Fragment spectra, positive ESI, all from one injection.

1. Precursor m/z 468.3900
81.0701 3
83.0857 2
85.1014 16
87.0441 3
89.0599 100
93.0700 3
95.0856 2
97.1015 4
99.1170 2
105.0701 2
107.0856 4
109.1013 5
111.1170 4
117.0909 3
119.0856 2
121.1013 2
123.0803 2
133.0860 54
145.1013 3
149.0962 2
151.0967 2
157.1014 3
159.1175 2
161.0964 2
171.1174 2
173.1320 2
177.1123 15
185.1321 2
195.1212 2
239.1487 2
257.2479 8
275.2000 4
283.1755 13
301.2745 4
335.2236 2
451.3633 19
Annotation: C24H54NO7+; most likely C24H50O7 as [M+NH4]+. No structure assigned. Class: Organooxygen compounds. (p = 0.80). Eluted at 550 s.
Peak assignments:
  m/z 451.3633 C24H51O7+ (NH3 lost)
  m/z 283.1755 C12H27O7+ (C12H27N lost)
  m/z 257.2479 C16H33O2+
  m/z 109.1013 C8H13+
  m/z 97.1015 C7H13+
  m/z 85.1014 C6H13+
Possible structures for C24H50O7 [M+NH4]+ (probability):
  Hexaethylene glycol monododecyl ether, CCCCCCCCCCCCOCCOCCOCCOCCOCCOCCO, p=0.38
  CCCCCCCCCCC(C)OCCOCCOCCOCCOCCOCCO (in silico), p=0.05
  other, p=0.57

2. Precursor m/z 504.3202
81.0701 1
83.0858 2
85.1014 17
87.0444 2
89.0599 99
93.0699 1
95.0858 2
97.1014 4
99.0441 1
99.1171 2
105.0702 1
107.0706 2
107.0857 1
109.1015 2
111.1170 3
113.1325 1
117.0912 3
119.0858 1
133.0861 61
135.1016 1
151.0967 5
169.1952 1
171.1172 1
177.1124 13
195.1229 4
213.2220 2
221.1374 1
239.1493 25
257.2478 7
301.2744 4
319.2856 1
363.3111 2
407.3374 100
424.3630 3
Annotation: [M+NH4]+ of C22H46O9S; probably C12-alkyl-5-ethoxy-sulfate, CCCCCCCCCCCCOCCOCCOCCOCCOCCOS(=O)(=O)O or a near isomer. Class: Organic sulfuric acids and derivatives. (p = 0.74). Eluted at 550 s.
Peak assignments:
  m/z 407.3374 C22H47O6+ (H3NO3S lost)
  m/z 257.2478 C16H33O2+
  m/z 239.1493 C10H23O6+
  m/z 177.1124 C8H17O4+
  m/z 151.0967 C6H15O4+
  m/z 133.0861 C6H13O3+
  m/z 97.1014 C7H13+
  m/z 89.0599 C4H9O2+
  m/z 85.1014 C6H13+
Possible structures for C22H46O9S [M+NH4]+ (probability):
  C12-alkyl-5-ethoxy-sulfate, CCCCCCCCCCCCOCCOCCOCCOCCOCCOS(=O)(=O)O, p=0.74
  other, p=0.26

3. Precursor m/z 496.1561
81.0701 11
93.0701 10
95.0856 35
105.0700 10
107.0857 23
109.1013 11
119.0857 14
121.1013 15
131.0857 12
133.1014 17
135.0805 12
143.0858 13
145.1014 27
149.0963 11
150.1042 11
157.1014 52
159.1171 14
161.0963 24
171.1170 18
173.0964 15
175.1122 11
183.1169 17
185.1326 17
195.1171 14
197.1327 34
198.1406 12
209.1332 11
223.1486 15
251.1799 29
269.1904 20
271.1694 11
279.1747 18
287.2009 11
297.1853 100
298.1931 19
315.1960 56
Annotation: Small ions: 171.1170 C13H15+, 159.1171 C12H15+, 157.1014 C12H13+, 149.0963 C10H13O+, 145.1014 C11H13+, 143.0858 C11H11+, 135.0805 C9H11O+, 133.1014 C10H13+, 131.0857 C10H11+, 121.1013 C9H13+, 119.0857 C9H11+, 109.1013 C8H13+, 107.0857 C8H11+, 105.0700 C8H9+, 95.0856 C7H11+, 93.0701 C7H9+, 81.0701 C6H9+. Eluted at 552 s.

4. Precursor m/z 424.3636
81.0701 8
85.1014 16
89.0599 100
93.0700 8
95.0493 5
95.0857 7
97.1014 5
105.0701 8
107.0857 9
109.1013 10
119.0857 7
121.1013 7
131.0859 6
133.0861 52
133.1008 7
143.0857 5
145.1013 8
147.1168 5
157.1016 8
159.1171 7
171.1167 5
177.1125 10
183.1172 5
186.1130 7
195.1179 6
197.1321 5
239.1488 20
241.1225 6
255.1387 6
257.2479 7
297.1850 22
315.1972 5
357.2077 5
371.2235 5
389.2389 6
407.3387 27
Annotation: [M+NH4]+ of C22H46O6; probably Laureth-5, CCCCCCCCCCCCOCCOCCOCCOCCOCCO or a near isomer. Class: Organooxygen compounds. (p = 0.82). Eluted at 555 s.
Peak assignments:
  m/z 239.1488 C10H23O6+ (C12H27N lost)
  m/z 186.1130 C9H16NO3+
  m/z 171.1167 C13H15+
  m/z 159.1171 C12H15+
  m/z 157.1016 C12H13+
  m/z 147.1168 C11H15+
  m/z 145.1013 C11H13+
  m/z 143.0857 C11H11+
  m/z 133.1008 C10H13+
  m/z 131.0859 C10H11+
  m/z 121.1013 C9H13+
  m/z 119.0857 C9H11+
  m/z 109.1013 C8H13+
  m/z 107.0857 C8H11+
  m/z 105.0701 C8H9+
  m/z 97.1014 C7H13+
  m/z 95.0857 C7H11+
  m/z 95.0493 C6H7O+
  m/z 93.0700 C7H9+
  m/z 85.1014 C6H13+
  m/z 81.0701 C6H9+
Possible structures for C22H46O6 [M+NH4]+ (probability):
  Laureth-5, CCCCCCCCCCCCOCCOCCOCCOCCOCCO, p=0.16
  other, p=0.84

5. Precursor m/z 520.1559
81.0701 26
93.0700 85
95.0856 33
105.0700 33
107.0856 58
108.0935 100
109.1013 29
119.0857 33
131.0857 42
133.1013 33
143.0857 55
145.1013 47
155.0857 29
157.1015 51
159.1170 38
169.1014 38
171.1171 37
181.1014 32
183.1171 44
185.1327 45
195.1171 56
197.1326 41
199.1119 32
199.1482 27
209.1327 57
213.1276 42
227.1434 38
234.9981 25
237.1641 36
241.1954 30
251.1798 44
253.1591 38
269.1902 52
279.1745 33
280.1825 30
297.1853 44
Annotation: Small ions: 171.1171 C13H15+, 169.1014 C13H13+, 159.1170 C12H15+, 157.1015 C12H13+, 155.0857 C12H11+, 145.1013 C11H13+, 143.0857 C11H11+, 133.1013 C10H13+, 131.0857 C10H11+, 119.0857 C9H11+, 109.1013 C8H13+, 107.0856 C8H11+, 105.0700 C8H9+, 95.0856 C7H11+, 93.0700 C7H9+, 81.0701 C6H9+. Eluted at 555 s.

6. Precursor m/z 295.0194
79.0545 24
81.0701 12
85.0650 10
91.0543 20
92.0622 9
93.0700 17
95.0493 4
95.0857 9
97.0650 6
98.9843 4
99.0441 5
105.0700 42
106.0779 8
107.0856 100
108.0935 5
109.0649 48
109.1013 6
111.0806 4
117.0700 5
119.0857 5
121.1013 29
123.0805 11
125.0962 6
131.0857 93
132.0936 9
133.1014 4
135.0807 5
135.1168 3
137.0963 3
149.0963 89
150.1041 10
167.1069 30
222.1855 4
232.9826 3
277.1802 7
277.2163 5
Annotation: Small ions: 99.0441 C5H7O2+, 93.0700 C7H9+, 91.0543 C7H7+, 85.0650 C5H9O+, 81.0701 C6H9+, 79.0545 C6H7+. Commonly read as 91.0543 (benzyl or tropylium), though other structures fit. Eluted at 556 s.

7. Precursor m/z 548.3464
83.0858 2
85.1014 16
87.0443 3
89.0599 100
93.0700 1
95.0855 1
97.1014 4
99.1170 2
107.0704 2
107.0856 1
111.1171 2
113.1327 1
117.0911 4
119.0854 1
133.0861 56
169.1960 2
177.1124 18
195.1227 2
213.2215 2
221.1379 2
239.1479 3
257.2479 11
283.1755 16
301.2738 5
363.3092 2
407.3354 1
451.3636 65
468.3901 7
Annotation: Tentatively CCCCCCCCCCCCOCCOCCOCCOCCOCCOCCOS(=O)(=O)O or a related isomer (C24H50O10S, [M+NH4]+). (p = 0.70). Eluted at 556 s.
Peak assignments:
  m/z 451.3636 C24H51O7+ (H3NO3S lost)
  m/z 301.2738 C18H37O3+
  m/z 283.1755 C12H27O7+
  m/z 257.2479 C16H33O2+
  m/z 177.1124 C8H17O4+
  m/z 133.0861 C6H13O3+
  m/z 97.1014 C7H13+
  m/z 89.0599 C4H9O2+
  m/z 85.1014 C6H13+
Possible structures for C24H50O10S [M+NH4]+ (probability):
  CCCCCCCCCCCCOCCOCCOCCOCCOCCOCCOS(=O)(=O)O, p=0.70
  other, p=0.30

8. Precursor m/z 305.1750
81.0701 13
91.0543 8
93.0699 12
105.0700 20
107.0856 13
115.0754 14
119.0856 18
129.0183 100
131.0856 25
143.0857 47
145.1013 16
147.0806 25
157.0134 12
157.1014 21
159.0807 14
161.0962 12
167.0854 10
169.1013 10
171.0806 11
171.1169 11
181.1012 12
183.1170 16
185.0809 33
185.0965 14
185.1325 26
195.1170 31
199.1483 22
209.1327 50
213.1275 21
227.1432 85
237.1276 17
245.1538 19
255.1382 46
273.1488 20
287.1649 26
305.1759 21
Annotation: Composition C18H25O4+; not identified further. This scan alone may not settle the call. (p = 0.98). Eluted at 557 s.
Peak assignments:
  m/z 305.1759 precursor
  m/z 287.1649 C18H23O3+ (H2O lost)
  m/z 273.1488 C17H21O3+ (CH4O lost)
  m/z 255.1382 C17H19O2+ (CH6O2 lost)
  m/z 245.1538 C16H21O2+ (C2H4O2 lost)
  m/z 237.1276 C17H17O+ (CH8O3 lost)
  m/z 227.1432 C16H19O+ (C2H6O3 lost)
  m/z 213.1275 C15H17O+ (C3H8O3 lost)
  m/z 209.1327 C16H17+ (C2H8O4 lost)
  m/z 199.1483 C15H19+ (C3H6O4 lost)
  m/z 195.1170 C15H15+ (C3H10O4 lost)
  m/z 185.1325 C14H17+ (C4H8O4 lost)
  m/z 185.0965 C13H13O+ (C5H12O3 lost)
  m/z 185.0809 C9H13O4+ (C9H12 lost)
  m/z 183.1170 C14H15+ (C4H10O4 lost)
  m/z 171.1169 C13H15+ (C5H10O4 lost)
  m/z 171.0806 C12H11O+ (C6H14O3 lost)
  m/z 169.1013 C13H13+ (C5H12O4 lost)
  m/z 167.0854 C13H11+ (C5H14O4 lost)
  m/z 161.0962 C11H13O+ (C7H12O3 lost)
  m/z 159.0807 C11H11O+ (C7H14O3 lost)
  m/z 157.1014 C12H13+ (C6H12O4 lost)
  m/z 147.0806 C10H11O+ (C8H14O3 lost)
  m/z 145.1013 C11H13+ (C7H12O4 lost)
  m/z 143.0857 C11H11+ (C7H14O4 lost)
  m/z 131.0856 C10H11+ (C8H14O4 lost)
  m/z 129.0183 C5H5O4+ (C13H20 lost)
  m/z 119.0856 C9H11+ (C9H14O4 lost)
  m/z 115.0754 C6H11O2+ (C12H14O2 lost)
  m/z 107.0856 C8H11+ (C10H14O4 lost)
  m/z 105.0700 C8H9+
  m/z 93.0699 C7H9+
  m/z 91.0543 C7H7+
  m/z 81.0701 C6H9+

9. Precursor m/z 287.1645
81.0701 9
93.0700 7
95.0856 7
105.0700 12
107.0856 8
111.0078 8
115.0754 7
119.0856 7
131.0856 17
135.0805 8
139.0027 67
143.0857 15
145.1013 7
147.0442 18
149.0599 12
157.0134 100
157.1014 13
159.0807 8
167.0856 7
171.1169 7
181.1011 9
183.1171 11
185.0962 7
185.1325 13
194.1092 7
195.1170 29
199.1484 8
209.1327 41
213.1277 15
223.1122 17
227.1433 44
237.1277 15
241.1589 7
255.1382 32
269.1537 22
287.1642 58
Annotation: Composition C18H23O3+; not identified further. (p = 0.99). Eluted at 558 s.
Peak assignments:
  m/z 287.1642 precursor
  m/z 269.1537 C18H21O2+ (H2O lost)
  m/z 255.1382 C17H19O2+ (CH4O lost)
  m/z 241.1589 C17H21O+ (CH2O2 lost)
  m/z 237.1277 C17H17O+ (CH6O2 lost)
  m/z 227.1433 C16H19O+ (C2H4O2 lost)
  m/z 223.1122 C16H15O+ (C2H8O2 lost)
  m/z 213.1277 C15H17O+ (C3H6O2 lost)
  m/z 209.1327 C16H17+ (C2H6O3 lost)
  m/z 199.1484 C15H19+ (C3H4O3 lost)
  m/z 195.1170 C15H15+ (C3H8O3 lost)
  m/z 185.1325 C14H17+ (C4H6O3 lost)
  m/z 185.0962 C13H13O+ (C5H10O2 lost)
  m/z 183.1171 C14H15+ (C4H8O3 lost)
  m/z 181.1011 C14H13+ (C4H10O3 lost)
  m/z 171.1169 C13H15+ (C5H8O3 lost)
  m/z 167.0856 C13H11+ (C5H12O3 lost)
  m/z 159.0807 C11H11O+ (C7H12O2 lost)
  m/z 157.1014 C12H13+ (C6H10O3 lost)
  m/z 149.0599 C9H9O2+ (C9H14O lost)
  m/z 147.0442 C9H7O2+ (C9H16O lost)
  m/z 145.1013 C11H13+ (C7H10O3 lost)
  m/z 143.0857 C11H11+ (C7H12O3 lost)
  m/z 135.0805 C9H11O+ (C9H12O2 lost)
  m/z 131.0856 C10H11+ (C8H12O3 lost)
  m/z 119.0856 C9H11+ (C9H12O3 lost)
  m/z 115.0754 C6H11O2+ (C12H12O lost)
  m/z 111.0078 C5H3O3+ (C13H20 lost)
  m/z 107.0856 C8H11+ (C10H12O3 lost)
  m/z 105.0700 C8H9+ (C10H14O3 lost)
  m/z 95.0856 C7H11+ (C11H12O3 lost)
  m/z 93.0700 C7H9+ (C11H14O3 lost)
  m/z 81.0701 C6H9+

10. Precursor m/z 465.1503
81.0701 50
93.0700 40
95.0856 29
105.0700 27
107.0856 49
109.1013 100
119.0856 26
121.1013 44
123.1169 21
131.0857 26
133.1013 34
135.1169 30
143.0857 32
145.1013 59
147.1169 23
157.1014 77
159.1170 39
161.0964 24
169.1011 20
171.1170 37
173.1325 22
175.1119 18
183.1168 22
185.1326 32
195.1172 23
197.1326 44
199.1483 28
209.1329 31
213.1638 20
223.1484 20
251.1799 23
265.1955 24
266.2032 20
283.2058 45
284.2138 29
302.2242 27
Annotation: Small ions: 173.1325 C13H17+, 171.1170 C13H15+, 169.1011 C13H13+, 159.1170 C12H15+, 157.1014 C12H13+, 147.1169 C11H15+, 145.1013 C11H13+, 143.0857 C11H11+, 135.1169 C10H15+, 133.1013 C10H13+, 131.0857 C10H11+, 123.1169 C9H15+, 121.1013 C9H13+, 119.0856 C9H11+, 109.1013 C8H13+, 107.0856 C8H11+, 105.0700 C8H9+, 95.0856 C7H11+, 93.0700 C7H9+, 81.0701 C6H9+. Eluted at 559 s.

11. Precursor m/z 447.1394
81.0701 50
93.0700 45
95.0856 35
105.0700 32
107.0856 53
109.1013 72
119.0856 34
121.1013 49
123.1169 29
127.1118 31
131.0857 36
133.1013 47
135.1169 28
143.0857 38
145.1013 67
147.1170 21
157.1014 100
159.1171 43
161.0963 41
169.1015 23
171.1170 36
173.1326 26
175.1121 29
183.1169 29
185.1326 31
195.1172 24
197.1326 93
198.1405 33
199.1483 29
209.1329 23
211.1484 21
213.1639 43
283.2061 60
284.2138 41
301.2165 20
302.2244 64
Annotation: Small ions: 173.1326 C13H17+, 171.1170 C13H15+, 169.1015 C13H13+, 159.1171 C12H15+, 157.1014 C12H13+, 147.1170 C11H15+, 145.1013 C11H13+, 143.0857 C11H11+, 135.1169 C10H15+, 133.1013 C10H13+, 131.0857 C10H11+, 127.1118 C8H15O+, 123.1169 C9H15+, 121.1013 C9H13+, 119.0856 C9H11+, 109.1013 C8H13+, 107.0856 C8H11+, 105.0700 C8H9+, 95.0856 C7H11+, 93.0700 C7H9+, 81.0701 C6H9+. Formula candidates: C21H28BrN4O2+ (94% of fragment height). Eluted at 560 s.

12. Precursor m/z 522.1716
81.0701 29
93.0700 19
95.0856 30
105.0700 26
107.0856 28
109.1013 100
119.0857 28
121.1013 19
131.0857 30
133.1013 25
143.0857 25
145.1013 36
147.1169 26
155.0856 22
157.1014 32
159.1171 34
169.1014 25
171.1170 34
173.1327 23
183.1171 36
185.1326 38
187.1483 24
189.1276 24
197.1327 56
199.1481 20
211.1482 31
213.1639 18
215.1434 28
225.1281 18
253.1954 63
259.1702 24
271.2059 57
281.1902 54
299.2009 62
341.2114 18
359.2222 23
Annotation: Small ions: 173.1327 C13H17+, 171.1170 C13H15+, 169.1014 C13H13+, 159.1171 C12H15+, 157.1014 C12H13+, 155.0856 C12H11+, 147.1169 C11H15+, 145.1013 C11H13+, 143.0857 C11H11+, 133.1013 C10H13+, 131.0857 C10H11+, 121.1013 C9H13+, 119.0857 C9H11+, 109.1013 C8H13+, 107.0856 C8H11+, 105.0700 C8H9+, 95.0856 C7H11+, 93.0700 C7H9+, 81.0701 C6H9+. Formula candidates: C25H33NO7PS+ (100% of fragment height). Eluted at 561 s.

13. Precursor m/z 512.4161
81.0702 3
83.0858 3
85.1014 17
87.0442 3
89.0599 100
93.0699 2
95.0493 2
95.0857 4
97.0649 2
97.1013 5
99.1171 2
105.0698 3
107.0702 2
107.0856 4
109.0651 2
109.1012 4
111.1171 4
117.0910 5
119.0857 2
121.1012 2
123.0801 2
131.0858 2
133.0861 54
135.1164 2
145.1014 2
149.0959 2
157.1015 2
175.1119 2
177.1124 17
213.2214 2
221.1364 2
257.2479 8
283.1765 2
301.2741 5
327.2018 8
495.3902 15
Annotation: Tentatively Dodecylheptaglycol, CCCCCCCCCCCCOCCOCCOCCOCCOCCOCCOCCO or a related isomer (C26H54O8, [M+NH4]+). Class: Organooxygen compounds. (p = 0.69). Eluted at 562 s.
Peak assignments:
  m/z 495.3902 C26H55O8+ (NH3 lost)
  m/z 327.2018 C14H31O8+ (C12H27N lost)
  m/z 257.2479 C16H33O2+
  m/z 177.1124 C8H17O4+
  m/z 133.0861 C6H13O3+
  m/z 117.0910 C6H13O2+
  m/z 109.1012 C8H13+
  m/z 97.1013 C7H13+
  m/z 89.0599 C4H9O2+
  m/z 85.1014 C6H13+
Possible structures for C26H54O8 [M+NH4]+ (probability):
  Dodecylheptaglycol, CCCCCCCCCCCCOCCOCCOCCOCCOCCOCCOCCO, p=0.69
  other, p=0.31

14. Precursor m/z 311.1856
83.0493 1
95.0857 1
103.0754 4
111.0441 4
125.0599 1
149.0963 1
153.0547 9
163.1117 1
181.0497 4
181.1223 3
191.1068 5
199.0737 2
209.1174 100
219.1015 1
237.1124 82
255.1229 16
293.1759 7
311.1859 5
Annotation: C17H27O5+; most likely C17H26O5 as [M+H]+. No structure assigned. (p = 0.83). Eluted at 562 s.
Peak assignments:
  m/z 311.1859 precursor
  m/z 293.1759 C17H25O4+ (H2O lost)
  m/z 255.1229 C13H19O5+ (C4H8 lost)
  m/z 237.1124 C13H17O4+ (C4H10O lost)
  m/z 209.1174 C12H17O3+ (C5H10O2 lost)
  m/z 191.1068 C12H15O2+ (C5H12O3 lost)
  m/z 181.0497 C9H9O4+ (C8H18O lost)
  m/z 153.0547 C8H9O3+ (C9H18O2 lost)
  m/z 111.0441 C6H7O2+
  m/z 103.0754 C5H11O2+

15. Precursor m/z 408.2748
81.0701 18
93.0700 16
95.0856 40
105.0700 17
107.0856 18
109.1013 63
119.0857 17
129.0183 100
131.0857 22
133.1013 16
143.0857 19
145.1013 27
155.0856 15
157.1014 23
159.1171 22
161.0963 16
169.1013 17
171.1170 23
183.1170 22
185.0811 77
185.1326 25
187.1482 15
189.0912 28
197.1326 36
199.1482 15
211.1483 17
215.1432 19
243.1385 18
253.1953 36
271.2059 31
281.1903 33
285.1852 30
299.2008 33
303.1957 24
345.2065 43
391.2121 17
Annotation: C23H38NO5+; most likely C23H34O5 as [M+NH4]+. No structure assigned. (p = 0.87). Eluted at 563 s.
Peak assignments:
  m/z 345.2065 C21H29O4+ (C2H9NO lost)
  m/z 303.1957 C19H27O3+ (C4H11NO2 lost)
  m/z 299.2008 C20H27O2+ (C3H11NO3 lost)
  m/z 281.1903 C20H25O+ (C3H13NO4 lost)
  m/z 271.2059 C19H27O+ (C4H11NO4 lost)
  m/z 215.1432 C15H19O+ (C8H19NO4 lost)
  m/z 211.1483 C16H19+ (C7H19NO5 lost)
  m/z 199.1482 C15H19+
  m/z 197.1326 C15H17+
  m/z 189.0912 C12H13O2+
  m/z 187.1482 C14H19+
  m/z 185.1326 C14H17+
  m/z 185.0811 C9H13O4+
  m/z 183.1170 C14H15+
  m/z 171.1170 C13H15+
  m/z 169.1013 C13H13+
  m/z 161.0963 C11H13O+
  m/z 159.1171 C12H15+
  m/z 157.1014 C12H13+
  m/z 155.0856 C12H11+
  m/z 145.1013 C11H13+
  m/z 143.0857 C11H11+
  m/z 133.1013 C10H13+
  m/z 131.0857 C10H11+
  m/z 129.0183 C5H5O4+
  m/z 119.0857 C9H11+
  m/z 109.1013 C8H13+
  m/z 107.0856 C8H11+
  m/z 105.0700 C8H9+
  m/z 95.0856 C7H11+
  m/z 93.0700 C7H9+
  m/z 81.0701 C6H9+

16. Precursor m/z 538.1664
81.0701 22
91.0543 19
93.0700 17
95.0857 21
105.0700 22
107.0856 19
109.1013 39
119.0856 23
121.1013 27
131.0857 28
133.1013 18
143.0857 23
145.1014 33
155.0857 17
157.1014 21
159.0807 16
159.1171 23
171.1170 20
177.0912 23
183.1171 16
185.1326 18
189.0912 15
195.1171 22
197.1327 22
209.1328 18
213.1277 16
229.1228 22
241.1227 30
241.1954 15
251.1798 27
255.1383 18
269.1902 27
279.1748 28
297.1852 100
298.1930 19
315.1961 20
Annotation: Small ions: 171.1170 C13H15+, 159.1171 C12H15+, 157.1014 C12H13+, 155.0857 C12H11+, 145.1014 C11H13+, 143.0857 C11H11+, 133.1013 C10H13+, 131.0857 C10H11+, 121.1013 C9H13+, 119.0856 C9H11+, 109.1013 C8H13+, 107.0856 C8H11+, 105.0700 C8H9+, 95.0857 C7H11+, 93.0700 C7H9+, 91.0543 C7H7+, 81.0701 C6H9+. Commonly read as 91.0543 (benzyl or tropylium), though other structures fit. Eluted at 564 s.

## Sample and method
Source given for the study: environmental samples
Acquired on: Q Exactive
Study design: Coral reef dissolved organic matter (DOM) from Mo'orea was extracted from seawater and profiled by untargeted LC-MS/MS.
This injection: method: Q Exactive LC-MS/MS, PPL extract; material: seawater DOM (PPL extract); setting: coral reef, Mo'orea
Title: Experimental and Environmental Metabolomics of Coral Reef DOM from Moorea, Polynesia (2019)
